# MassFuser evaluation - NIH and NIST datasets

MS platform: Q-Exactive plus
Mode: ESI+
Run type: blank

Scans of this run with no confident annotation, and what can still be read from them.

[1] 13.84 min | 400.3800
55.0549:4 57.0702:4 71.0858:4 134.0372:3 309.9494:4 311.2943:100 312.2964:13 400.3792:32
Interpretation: Best ion formula, uncertain: C24H50NO3+. (p = 0.86).
Structure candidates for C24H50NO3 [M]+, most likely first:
  2-hydroxyethyl-dimethyl-(2-octadecanoyloxyethyl)azanium, CCCCCCCCCCCCCCCCCC(=O)OCC[N+](C)(C)CCO (0.45)
  none of these (0.55)
Fragment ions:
  71.0858 C5H11+
  311.2943 C20H39O2+ (C4H11NO lost)
  400.3792 C24H50NO3+ precursor

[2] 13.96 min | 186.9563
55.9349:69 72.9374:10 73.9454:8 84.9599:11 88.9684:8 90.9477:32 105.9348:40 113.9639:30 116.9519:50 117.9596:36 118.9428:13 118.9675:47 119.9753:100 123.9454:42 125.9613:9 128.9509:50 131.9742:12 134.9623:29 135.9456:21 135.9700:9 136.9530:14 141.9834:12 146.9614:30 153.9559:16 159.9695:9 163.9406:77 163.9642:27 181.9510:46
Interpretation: Likely inorganic or metal-containing ion. (p = 0.80)

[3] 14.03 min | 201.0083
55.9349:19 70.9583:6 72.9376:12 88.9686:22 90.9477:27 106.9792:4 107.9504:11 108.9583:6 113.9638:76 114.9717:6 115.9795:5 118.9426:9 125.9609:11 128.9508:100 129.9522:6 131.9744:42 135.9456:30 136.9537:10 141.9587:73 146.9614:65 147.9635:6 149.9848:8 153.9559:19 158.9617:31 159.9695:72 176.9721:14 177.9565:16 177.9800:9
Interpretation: Likely inorganic or metal-containing ion. (p = 0.80)

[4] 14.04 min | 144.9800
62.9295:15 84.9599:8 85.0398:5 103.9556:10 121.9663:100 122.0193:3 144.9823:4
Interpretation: Likely inorganic or metal-containing ion. A better scan would help confirm this. (p = 0.61)

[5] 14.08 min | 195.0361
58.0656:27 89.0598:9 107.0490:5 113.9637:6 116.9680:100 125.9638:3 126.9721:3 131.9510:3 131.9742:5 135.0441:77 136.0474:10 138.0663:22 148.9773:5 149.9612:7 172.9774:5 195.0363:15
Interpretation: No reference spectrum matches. Formula: undetermined.

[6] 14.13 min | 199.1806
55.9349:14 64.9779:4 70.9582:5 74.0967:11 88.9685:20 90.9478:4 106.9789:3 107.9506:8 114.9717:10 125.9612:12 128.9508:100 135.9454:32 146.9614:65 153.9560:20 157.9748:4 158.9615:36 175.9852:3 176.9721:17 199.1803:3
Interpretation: Likely inorganic or metal-containing ion. (p = 0.80)

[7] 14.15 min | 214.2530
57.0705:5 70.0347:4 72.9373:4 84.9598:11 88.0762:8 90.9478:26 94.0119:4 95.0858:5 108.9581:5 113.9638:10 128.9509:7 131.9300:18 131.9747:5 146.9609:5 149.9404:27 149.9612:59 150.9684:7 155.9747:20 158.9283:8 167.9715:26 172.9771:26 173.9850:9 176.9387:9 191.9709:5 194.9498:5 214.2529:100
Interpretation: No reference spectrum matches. Formula: undetermined.

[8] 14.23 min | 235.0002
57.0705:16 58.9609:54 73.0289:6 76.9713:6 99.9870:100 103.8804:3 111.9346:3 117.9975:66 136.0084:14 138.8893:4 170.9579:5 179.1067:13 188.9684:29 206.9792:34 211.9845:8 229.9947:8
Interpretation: Likely inorganic or metal-containing ion. (p = 0.80)
